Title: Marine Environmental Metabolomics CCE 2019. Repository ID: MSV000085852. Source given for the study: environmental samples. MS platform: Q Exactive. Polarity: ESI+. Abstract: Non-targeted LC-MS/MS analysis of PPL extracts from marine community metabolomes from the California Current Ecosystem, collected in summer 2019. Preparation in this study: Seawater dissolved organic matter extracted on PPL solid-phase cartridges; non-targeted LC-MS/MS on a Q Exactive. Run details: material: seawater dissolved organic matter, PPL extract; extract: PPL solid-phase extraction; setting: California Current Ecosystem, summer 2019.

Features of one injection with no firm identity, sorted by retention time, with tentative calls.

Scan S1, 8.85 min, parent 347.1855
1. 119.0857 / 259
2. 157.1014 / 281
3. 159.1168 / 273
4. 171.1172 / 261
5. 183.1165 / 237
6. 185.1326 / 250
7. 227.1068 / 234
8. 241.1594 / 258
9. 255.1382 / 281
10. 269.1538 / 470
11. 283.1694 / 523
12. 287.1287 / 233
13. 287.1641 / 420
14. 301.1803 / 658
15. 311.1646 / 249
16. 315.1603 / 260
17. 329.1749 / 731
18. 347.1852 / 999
Ion formula C20H27O5+; adduct and structure open. Estimated probability 1.00.
Assigned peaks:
119.0857 C9H11+
157.1014 C12H13+
159.1168 C12H15+
171.1172 C13H15+
185.1326 C14H17+
227.1068 C15H15O2+
241.1594 C17H21O+
255.1382 C17H19O2+ (loss of C3H8O3)
269.1538 C18H21O2+ (loss of C2H6O3)
283.1694 C19H23O2+ (loss of CH2O2 + H2O)
287.1287 C17H19O4+ (loss of C3H8O)
301.1803 C19H25O3+ (loss of CH2O2)
311.1646 C20H23O3+ (loss of 2 H2O)
315.1603 C19H23O4+ (loss of CH4O)
347.1852 C20H27O5+ precursor

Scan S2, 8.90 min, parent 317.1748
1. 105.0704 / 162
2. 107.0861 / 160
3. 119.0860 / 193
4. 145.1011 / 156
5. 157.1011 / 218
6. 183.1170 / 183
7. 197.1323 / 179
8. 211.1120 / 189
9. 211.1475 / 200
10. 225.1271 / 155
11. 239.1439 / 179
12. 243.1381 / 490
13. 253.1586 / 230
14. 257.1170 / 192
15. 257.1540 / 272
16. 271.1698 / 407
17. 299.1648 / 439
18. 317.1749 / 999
Likely formula C19H24O4 ([M+H]+, ion C19H25O4+). Estimated probability 0.75.
Assigned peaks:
105.0704 C8H9+
107.0861 C8H11+
119.0860 C9H11+
145.1011 C11H13+
157.1011 C12H13+
183.1170 C14H15+
197.1323 C15H17+
211.1120 C15H15O+
239.1439 C17H19O+ (loss of C2H6O3)
243.1381 C16H19O2+ (loss of C3H6O2)
257.1540 C17H21O2+ (loss of C2H4O2)
271.1698 C18H23O2+ (loss of CH2O2)
299.1648 C19H23O3+ (loss of H2O)
317.1749 C19H25O4+ precursor

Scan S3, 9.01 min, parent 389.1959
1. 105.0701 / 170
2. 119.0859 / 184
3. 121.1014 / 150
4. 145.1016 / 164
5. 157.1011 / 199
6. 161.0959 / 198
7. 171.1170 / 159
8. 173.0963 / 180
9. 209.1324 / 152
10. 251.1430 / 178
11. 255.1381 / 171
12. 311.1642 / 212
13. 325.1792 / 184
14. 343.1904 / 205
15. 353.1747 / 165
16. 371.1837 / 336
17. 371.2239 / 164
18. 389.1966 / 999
Likely formula C22H28O6 ([M+H]+, ion C22H29O6+). Estimated probability 0.84.
Ranked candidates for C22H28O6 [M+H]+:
Quassin, COC1=CC(C)C2CC3OC(=O)CC4C(C)=C(OC)C(=O)C(C2(C)C1=O)C34C, p=30%
COC1=CC(C)C2CC3OC(=O)C=C4C(C)C5OCOC5C(C43C)C2(C)C1=O, p=9%
not listed, p=61%
Assigned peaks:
105.0701 C8H9+
119.0859 C9H11+
121.1014 C9H13+
145.1016 C11H13+
157.1011 C12H13+
161.0959 C11H13O+
171.1170 C13H15+
173.0963 C12H13O+
209.1324 C16H17+
255.1381 C17H19O2+
389.1966 C22H29O6+ precursor

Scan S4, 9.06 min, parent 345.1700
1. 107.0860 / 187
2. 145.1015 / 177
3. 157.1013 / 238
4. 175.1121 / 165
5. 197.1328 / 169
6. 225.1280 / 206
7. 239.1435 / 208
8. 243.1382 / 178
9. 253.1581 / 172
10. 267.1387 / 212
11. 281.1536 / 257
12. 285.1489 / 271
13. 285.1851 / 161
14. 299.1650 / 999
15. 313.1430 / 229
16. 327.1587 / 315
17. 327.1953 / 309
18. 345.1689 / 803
Losses from the precursor: CH2O2 to 299.1650, C2H4O2 to 285.1489. By mass alone: 145.1015 C11H13+, 107.0860 C8H11+.

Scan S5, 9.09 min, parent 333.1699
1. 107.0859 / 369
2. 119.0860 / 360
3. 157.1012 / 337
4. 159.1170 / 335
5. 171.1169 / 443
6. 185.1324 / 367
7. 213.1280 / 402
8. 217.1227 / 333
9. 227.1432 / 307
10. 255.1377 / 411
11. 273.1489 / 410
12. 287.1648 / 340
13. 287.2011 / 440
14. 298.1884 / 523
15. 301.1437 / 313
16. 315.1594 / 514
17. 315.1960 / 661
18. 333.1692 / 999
Ion formula C19H25O5+; adduct and structure open. Estimated probability 1.00.
Assigned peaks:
107.0859 C8H11+
119.0860 C9H11+
157.1012 C12H13+
159.1170 C12H15+
171.1169 C13H15+
185.1324 C14H17+
213.1280 C15H17O+
217.1227 C14H17O2+
227.1432 C16H19O+
273.1489 C17H21O3+ (loss of C2H4O2)
287.1648 C18H23O3+ (loss of CH2O2)
301.1437 C18H21O4+ (loss of CH4O)
315.1594 C19H23O4+ (loss of H2O)
333.1692 C19H25O5+ precursor

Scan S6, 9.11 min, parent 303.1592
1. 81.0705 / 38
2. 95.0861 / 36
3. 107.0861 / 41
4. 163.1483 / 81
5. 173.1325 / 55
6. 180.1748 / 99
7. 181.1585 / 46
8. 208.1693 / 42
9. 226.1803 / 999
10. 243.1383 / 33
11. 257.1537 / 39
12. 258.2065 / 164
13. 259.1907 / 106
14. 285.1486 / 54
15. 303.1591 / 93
Ion formula C18H23O4+; adduct and structure open. This scan alone may not settle the call. Some main peaks are unassigned, so the spectrum may be mixed.

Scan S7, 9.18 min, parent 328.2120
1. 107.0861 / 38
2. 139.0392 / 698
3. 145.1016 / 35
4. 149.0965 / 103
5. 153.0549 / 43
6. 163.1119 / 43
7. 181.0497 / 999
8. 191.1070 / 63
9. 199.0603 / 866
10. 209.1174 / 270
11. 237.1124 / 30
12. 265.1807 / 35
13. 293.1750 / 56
Likely formula C17H26O5 ([M+NH4]+, ion C17H30NO5+). Estimated probability 0.86.
Assigned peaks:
139.0392 C7H7O3+
149.0965 C10H13O+
153.0549 C8H9O3+
163.1119 C11H15O+
199.0603 C9H11O5+
209.1174 C12H17O3+
293.1750 C17H25O4+ (loss of H2O + NH3)

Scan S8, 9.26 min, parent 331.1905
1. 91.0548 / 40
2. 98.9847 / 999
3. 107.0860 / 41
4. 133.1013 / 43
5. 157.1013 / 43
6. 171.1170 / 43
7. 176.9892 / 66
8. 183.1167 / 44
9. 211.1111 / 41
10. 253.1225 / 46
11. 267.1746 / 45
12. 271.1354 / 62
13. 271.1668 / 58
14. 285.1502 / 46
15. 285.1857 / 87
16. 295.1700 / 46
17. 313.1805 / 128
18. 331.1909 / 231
Ion formula C20H27O4+; adduct and structure open. Some main peaks are unassigned, so the spectrum may be mixed.

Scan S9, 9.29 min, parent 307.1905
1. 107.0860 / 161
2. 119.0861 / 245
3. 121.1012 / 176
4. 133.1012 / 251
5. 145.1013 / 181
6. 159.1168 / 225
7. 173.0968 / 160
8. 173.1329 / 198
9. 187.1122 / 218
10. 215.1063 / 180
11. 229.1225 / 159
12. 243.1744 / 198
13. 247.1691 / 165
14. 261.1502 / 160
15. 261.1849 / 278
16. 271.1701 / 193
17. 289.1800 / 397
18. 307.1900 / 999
Ion formula C18H27O4+; adduct and structure open. Estimated probability 1.00.
Assigned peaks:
107.0860 C8H11+
119.0861 C9H11+
121.1012 C9H13+
133.1012 C10H13+
145.1013 C11H13+
159.1168 C12H15+
173.0968 C12H13O+
173.1329 C13H17+
187.1122 C13H15O+
229.1225 C15H17O2+ (loss of C3H10O2)
243.1744 C17H23O+ (loss of CH2O2 + H2O)
261.1502 C16H21O3+ (loss of C2H6O)
271.1701 C18H23O2+ (loss of 2 H2O)
307.1900 C18H27O4+ precursor

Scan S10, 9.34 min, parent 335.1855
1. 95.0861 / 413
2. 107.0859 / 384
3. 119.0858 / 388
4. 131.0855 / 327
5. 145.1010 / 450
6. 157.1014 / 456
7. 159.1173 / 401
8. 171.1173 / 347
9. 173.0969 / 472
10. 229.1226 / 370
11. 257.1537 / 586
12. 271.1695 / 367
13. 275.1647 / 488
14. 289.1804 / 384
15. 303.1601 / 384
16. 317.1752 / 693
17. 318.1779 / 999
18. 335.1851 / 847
Ion formula C19H27O5+; adduct and structure open. Estimated probability 1.00.
Assigned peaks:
95.0861 C7H11+
107.0859 C8H11+
119.0858 C9H11+
131.0855 C10H11+
145.1010 C11H13+
157.1014 C12H13+
159.1173 C12H15+
171.1173 C13H15+
173.0969 C12H13O+
229.1226 C15H17O2+
257.1537 C17H21O2+ (loss of C2H6O3)
271.1695 C18H23O2+ (loss of CH2O2 + H2O)
275.1647 C17H23O3+ (loss of C2H4O2)
289.1804 C18H25O3+ (loss of CH2O2)
303.1601 C18H23O4+ (loss of CH4O)
317.1752 C19H25O4+ (loss of H2O)
335.1851 C19H27O5+ precursor

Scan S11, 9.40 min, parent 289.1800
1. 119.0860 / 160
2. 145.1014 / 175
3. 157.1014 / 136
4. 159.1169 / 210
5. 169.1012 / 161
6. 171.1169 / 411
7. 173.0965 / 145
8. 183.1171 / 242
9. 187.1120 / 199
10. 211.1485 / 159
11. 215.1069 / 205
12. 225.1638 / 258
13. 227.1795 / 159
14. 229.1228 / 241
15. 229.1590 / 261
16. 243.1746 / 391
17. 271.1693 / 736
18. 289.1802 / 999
Ion formula C18H25O3+; adduct and structure open. Estimated probability 1.00.
Assigned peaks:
119.0860 C9H11+
145.1014 C11H13+
157.1014 C12H13+
159.1169 C12H15+
169.1012 C13H13+
171.1169 C13H15+
173.0965 C12H13O+
183.1171 C14H15+
187.1120 C13H15O+
211.1485 C16H19+ (loss of C2H6O3)
215.1069 C14H15O2+ (loss of C4H10O)
225.1638 C17H21+ (loss of CH2O2 + H2O)
227.1795 C17H23+ (loss of CH2O3)
229.1228 C15H17O2+ (loss of C3H8O)
229.1590 C16H21O+ (loss of C2H4O2)
243.1746 C17H23O+ (loss of CH2O2)
289.1802 C18H25O3+ precursor

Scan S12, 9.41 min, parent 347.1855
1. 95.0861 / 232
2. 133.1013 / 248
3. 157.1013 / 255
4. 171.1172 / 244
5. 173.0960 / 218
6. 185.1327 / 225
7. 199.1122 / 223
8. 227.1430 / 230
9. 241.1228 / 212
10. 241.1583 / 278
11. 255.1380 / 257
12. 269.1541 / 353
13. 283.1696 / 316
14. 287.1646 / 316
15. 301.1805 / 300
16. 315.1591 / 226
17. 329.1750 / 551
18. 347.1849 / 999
Ion formula C20H27O5+; adduct and structure open. Estimated probability 1.00.
Assigned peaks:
95.0861 C7H11+
133.1013 C10H13+
157.1013 C12H13+
171.1172 C13H15+
173.0960 C12H13O+
185.1327 C14H17+
199.1122 C14H15O+
227.1430 C16H19O+
241.1228 C16H17O2+
255.1380 C17H19O2+ (loss of C3H8O3)
269.1541 C18H21O2+ (loss of C2H6O3)
283.1696 C19H23O2+ (loss of CH2O2 + H2O)
287.1646 C18H23O3+ (loss of C2H4O2)
301.1805 C19H25O3+ (loss of CH2O2)
347.1849 C20H27O5+ precursor

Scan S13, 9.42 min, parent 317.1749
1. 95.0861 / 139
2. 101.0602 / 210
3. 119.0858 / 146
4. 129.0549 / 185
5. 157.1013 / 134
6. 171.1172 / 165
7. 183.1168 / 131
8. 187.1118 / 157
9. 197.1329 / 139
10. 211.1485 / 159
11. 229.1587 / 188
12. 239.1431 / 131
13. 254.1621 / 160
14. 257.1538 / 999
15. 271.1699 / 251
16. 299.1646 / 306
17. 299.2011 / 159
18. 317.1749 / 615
Likely formula C19H24O4 ([M+H]+, ion C19H25O4+). Estimated probability 0.72.
Assigned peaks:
95.0861 C7H11+
101.0602 C5H9O2+
119.0858 C9H11+
129.0549 C6H9O3+
157.1013 C12H13+
171.1172 C13H15+
183.1168 C14H15+
187.1118 C13H15O+
197.1329 C15H17+
211.1485 C16H19+
229.1587 C16H21O+ (loss of C3H4O3)
239.1431 C17H19O+ (loss of C2H6O3)
257.1538 C17H21O2+ (loss of C2H4O2)
271.1699 C18H23O2+ (loss of CH2O2)
299.1646 C19H23O3+ (loss of H2O)
317.1749 C19H25O4+ precursor

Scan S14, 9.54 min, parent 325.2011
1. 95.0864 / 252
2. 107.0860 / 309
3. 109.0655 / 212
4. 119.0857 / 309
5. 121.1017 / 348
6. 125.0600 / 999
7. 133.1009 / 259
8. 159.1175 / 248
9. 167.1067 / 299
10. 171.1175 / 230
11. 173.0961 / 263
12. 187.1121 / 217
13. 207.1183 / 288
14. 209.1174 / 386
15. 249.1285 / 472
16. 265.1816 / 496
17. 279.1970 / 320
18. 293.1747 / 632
Likely formula C18H28O5 ([M+H]+, ion C18H29O5+). Estimated probability 0.81.
Assigned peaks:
95.0864 C7H11+
107.0860 C8H11+
109.0655 C7H9O+
119.0857 C9H11+
121.1017 C9H13+
125.0600 C7H9O2+
133.1009 C10H13+
159.1175 C12H15+
167.1067 C10H15O2+
171.1175 C13H15+
173.0961 C12H13O+
207.1183 C16H15+
209.1174 C12H17O3+
265.1816 C16H25O3+ (loss of C2H4O2)
279.1970 C17H27O3+ (loss of CH2O2)

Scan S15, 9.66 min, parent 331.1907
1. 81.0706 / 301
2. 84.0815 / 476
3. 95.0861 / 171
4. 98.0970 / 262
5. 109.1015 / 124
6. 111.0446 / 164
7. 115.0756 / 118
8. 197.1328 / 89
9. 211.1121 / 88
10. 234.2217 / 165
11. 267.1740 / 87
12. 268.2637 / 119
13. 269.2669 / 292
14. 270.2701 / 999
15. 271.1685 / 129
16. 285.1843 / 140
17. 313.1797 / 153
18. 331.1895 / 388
By mass alone: 115.0756 C6H11O2+, 111.0446 C6H7O2+, 109.1015 C8H13+, 98.0970 C6H12N+, 95.0861 C7H11+, 84.0815 C5H10N+, 81.0706 C6H9+. Possible markers: 84.0815 (lysine or pipecolate immonium).

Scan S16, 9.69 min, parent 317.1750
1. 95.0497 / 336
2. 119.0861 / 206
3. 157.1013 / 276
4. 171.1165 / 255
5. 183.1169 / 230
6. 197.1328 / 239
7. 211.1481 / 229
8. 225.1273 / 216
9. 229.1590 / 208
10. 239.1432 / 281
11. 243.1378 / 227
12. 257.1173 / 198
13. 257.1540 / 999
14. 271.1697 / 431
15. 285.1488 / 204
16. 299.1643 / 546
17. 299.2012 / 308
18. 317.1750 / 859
Likely formula C19H24O4 ([M+H]+, ion C19H25O4+). Estimated probability 0.73.
Assigned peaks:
95.0497 C6H7O+
119.0861 C9H11+
157.1013 C12H13+
171.1165 C13H15+
183.1169 C14H15+
197.1328 C15H17+
211.1481 C16H19+
225.1273 C16H17O+ (loss of C3H8O3)
229.1590 C16H21O+ (loss of C3H4O3)
239.1432 C17H19O+ (loss of C2H6O3)
257.1173 C16H17O3+ (loss of C3H8O)
257.1540 C17H21O2+ (loss of C2H4O2)
271.1697 C18H23O2+ (loss of CH2O2)
285.1488 C18H21O3+ (loss of CH4O)
317.1750 C19H25O4+ precursor

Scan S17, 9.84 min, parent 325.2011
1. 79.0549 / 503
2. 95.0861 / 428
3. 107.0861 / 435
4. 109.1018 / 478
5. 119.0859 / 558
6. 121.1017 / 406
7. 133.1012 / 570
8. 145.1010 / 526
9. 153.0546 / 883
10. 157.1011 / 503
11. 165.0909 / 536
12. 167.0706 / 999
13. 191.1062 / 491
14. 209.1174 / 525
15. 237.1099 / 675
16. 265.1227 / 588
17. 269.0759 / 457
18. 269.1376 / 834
Likely formula C18H28O5 ([M+H]+, ion C18H29O5+). Estimated probability 0.83.
Assigned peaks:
79.0549 C6H7+
95.0861 C7H11+
107.0861 C8H11+
109.1018 C8H13+
119.0859 C9H11+
121.1017 C9H13+
133.1012 C10H13+
145.1010 C11H13+
153.0546 C8H9O3+
157.1011 C12H13+
165.0909 C10H13O2+
167.0706 C9H11O3+
209.1174 C12H17O3+

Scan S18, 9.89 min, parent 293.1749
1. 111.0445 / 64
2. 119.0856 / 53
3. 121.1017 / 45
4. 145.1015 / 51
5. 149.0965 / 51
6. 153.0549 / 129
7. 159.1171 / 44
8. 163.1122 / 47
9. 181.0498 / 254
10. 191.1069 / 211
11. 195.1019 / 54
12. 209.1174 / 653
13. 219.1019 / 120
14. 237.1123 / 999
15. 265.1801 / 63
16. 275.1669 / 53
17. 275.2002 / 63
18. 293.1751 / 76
Likely formula C17H24O4 ([M+H]+, ion C17H25O4+). Estimated probability 0.81.
Assigned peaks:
111.0445 C6H7O2+
119.0856 C9H11+
121.1017 C9H13+
145.1015 C11H13+
149.0965 C10H13O+
153.0549 C8H9O3+
159.1171 C12H15+
163.1122 C11H15O+
181.0498 C9H9O4+
191.1069 C12H15O2+
195.1019 C11H15O3+ (loss of C6H10O)
209.1174 C12H17O3+ (loss of C5H8O)
219.1019 C13H15O3+ (loss of C4H10O)
237.1123 C13H17O4+ (loss of C4H8)
265.1801 C16H25O3+ (loss of CO)
293.1751 C17H25O4+ precursor

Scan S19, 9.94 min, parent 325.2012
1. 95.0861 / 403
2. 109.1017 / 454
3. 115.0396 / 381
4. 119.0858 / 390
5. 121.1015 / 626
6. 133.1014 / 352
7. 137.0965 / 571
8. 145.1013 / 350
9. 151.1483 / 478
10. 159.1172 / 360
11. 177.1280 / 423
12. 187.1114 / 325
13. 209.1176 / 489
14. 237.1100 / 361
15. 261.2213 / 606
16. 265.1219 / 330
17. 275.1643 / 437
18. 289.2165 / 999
Ion formula C18H29O5+; adduct and structure open. This scan alone may not settle the call. Estimated probability 0.94.
Assigned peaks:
95.0861 C7H11+
109.1017 C8H13+
115.0396 C5H7O3+
119.0858 C9H11+
121.1015 C9H13+
133.1014 C10H13+
137.0965 C9H13O+
145.1013 C11H13+
151.1483 C11H19+
159.1172 C12H15+
177.1280 C12H17O+
209.1176 C12H17O3+
275.1643 C17H23O3+ (loss of CH6O2)

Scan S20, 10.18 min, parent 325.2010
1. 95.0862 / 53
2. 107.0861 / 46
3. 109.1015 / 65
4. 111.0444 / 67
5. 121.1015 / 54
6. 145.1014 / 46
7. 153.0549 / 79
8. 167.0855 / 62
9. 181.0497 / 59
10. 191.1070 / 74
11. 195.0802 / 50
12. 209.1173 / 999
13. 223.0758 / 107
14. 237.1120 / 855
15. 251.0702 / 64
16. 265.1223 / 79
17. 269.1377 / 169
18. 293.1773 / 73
Likely formula C18H28O5 ([M+H]+, ion C18H29O5+).

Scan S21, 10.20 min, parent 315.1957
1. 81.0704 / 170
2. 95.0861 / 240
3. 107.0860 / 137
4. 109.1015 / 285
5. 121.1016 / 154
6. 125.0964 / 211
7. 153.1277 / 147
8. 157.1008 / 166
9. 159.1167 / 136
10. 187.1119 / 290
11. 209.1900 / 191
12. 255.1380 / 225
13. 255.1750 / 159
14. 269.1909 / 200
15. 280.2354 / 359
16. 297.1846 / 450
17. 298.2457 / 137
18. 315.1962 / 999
Ion formula C20H27O3+; adduct and structure open. Estimated probability 1.00.
Assigned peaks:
81.0704 C6H9+
95.0861 C7H11+
107.0860 C8H11+
109.1015 C8H13+
121.1016 C9H13+
125.0964 C8H13O+
153.1277 C10H17O+
159.1167 C12H15+
187.1119 C13H15O+
255.1750 C18H23O+ (loss of C2H4O2)
269.1909 C19H25O+ (loss of CH2O2)
315.1962 C20H27O3+ precursor

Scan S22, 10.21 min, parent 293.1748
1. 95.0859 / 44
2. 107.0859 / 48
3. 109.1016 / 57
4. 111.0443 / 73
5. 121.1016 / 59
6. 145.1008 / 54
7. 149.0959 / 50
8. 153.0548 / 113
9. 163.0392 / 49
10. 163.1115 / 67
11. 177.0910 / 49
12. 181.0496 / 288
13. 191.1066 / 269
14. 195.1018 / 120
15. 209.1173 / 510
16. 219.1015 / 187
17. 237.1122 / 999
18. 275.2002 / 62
Likely formula C17H24O4 ([M+H]+, ion C17H25O4+). Estimated probability 0.81.
Assigned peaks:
95.0859 C7H11+
107.0859 C8H11+
109.1016 C8H13+
111.0443 C6H7O2+
121.1016 C9H13+
145.1008 C11H13+
149.0959 C10H13O+
153.0548 C8H9O3+
163.0392 C9H7O3+
163.1115 C11H15O+
177.0910 C11H13O2+
181.0496 C9H9O4+
191.1066 C12H15O2+
195.1018 C11H15O3+ (loss of C6H10O)
209.1173 C12H17O3+ (loss of C5H8O)
219.1015 C13H15O3+ (loss of C4H10O)
237.1122 C13H17O4+ (loss of C4H8)

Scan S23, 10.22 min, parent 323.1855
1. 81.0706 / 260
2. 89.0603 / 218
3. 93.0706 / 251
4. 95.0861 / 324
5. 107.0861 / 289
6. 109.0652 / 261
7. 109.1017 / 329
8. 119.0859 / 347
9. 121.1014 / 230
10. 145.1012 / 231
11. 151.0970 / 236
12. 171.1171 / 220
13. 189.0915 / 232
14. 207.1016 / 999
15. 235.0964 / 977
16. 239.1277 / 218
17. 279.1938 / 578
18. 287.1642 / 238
Likely formula C18H26O5 ([M+H]+, ion C18H27O5+). Estimated probability 0.81.
Assigned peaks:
81.0706 C6H9+
93.0706 C7H9+
95.0861 C7H11+
107.0861 C8H11+
109.0652 C7H9O+
109.1017 C8H13+
119.0859 C9H11+
121.1014 C9H13+
145.1012 C11H13+
151.0970 C6H15O4+
171.1171 C13H15+
189.0915 C12H13O2+
207.1016 C12H15O3+

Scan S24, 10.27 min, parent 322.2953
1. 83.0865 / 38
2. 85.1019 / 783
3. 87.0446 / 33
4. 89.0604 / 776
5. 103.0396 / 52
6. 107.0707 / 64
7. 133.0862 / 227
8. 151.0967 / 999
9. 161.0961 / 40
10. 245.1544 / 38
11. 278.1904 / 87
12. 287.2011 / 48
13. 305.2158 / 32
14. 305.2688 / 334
Tentatively 2-[2-(2-undecoxyethoxy)ethoxy]ethanol, CCCCCCCCCCCOCCOCCOCCO or a related isomer (C17H36O4, [M+NH4]+). Class: Organooxygen compounds. Estimated probability 0.67.
Ranked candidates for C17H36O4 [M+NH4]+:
2-[2-(2-undecoxyethoxy)ethoxy]ethanol, CCCCCCCCCCCOCCOCCOCCO, p=67%
2-[2-[2-(9-methyldecoxy)ethoxy]ethoxy]ethanol, CC(C)CCCCCCCCOCCOCCOCCO, p=7%
not listed, p=26%
Assigned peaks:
85.1019 C6H13+
103.0396 C4H7O3+
107.0707 C4H11O3+
151.0967 C6H15O4+

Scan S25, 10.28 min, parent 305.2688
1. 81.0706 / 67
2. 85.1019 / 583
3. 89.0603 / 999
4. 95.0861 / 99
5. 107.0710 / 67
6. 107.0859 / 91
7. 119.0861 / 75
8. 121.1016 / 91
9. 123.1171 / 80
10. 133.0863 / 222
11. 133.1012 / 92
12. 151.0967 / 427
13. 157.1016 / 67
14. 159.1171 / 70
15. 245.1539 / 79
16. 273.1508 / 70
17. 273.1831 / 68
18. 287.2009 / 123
Tentatively 2-[2-(2-undecoxyethoxy)ethoxy]ethanol, CCCCCCCCCCCOCCOCCOCCO or a related isomer (C17H36O4, [M+H]+). Class: Organooxygen compounds. Estimated probability 0.63.
Ranked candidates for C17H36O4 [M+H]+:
2-[2-(2-undecoxyethoxy)ethoxy]ethanol, CCCCCCCCCCCOCCOCCOCCO, p=63%
2-[2-[2-(8-methyldecoxy)ethoxy]ethoxy]ethanol, CCC(C)CCCCCCCOCCOCCOCCO, p=3%
not listed, p=34%
Assigned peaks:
81.0706 C6H9+
85.1019 C6H13+
95.0861 C7H11+
107.0710 C4H11O3+
107.0859 C8H11+
119.0861 C9H11+
121.1016 C9H13+
123.1171 C9H15+
133.1012 C10H13+
151.0967 C6H15O4+
